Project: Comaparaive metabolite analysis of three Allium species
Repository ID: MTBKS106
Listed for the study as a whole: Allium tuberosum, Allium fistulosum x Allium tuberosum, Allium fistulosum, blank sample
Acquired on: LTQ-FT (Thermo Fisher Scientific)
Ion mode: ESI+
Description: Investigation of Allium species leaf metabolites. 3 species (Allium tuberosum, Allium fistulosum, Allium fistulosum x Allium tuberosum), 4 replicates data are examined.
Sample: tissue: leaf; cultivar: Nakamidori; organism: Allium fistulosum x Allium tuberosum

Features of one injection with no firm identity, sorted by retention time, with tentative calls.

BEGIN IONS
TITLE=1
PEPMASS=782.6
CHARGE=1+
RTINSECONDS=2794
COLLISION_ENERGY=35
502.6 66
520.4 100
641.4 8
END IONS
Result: Likely the lipid PC 36:4 (C44H80NO8P, [M+H]+). A better scan would help confirm this. (p = 0.80)

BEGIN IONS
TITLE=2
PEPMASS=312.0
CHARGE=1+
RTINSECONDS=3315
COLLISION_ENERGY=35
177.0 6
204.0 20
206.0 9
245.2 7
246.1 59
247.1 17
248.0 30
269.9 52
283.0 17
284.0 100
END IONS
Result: Likely inorganic or metal-containing ion. A better scan would help confirm this. (p = 0.78)

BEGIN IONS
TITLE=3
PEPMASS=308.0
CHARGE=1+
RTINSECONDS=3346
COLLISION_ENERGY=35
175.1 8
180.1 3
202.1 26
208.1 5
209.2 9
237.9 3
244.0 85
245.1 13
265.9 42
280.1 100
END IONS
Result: Likely inorganic or metal-containing ion. A better scan would help confirm this. (p = 0.78)

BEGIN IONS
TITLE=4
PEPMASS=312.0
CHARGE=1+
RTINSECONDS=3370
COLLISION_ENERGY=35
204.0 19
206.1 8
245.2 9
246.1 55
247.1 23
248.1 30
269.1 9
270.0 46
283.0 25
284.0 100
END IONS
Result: Likely inorganic or metal-containing ion. A better scan would help confirm this. (p = 0.78)

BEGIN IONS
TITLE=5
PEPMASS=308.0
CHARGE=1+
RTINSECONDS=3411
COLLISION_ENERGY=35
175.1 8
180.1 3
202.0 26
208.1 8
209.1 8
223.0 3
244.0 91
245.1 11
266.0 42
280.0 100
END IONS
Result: Likely inorganic or metal-containing ion. A better scan would help confirm this. (p = 0.78)
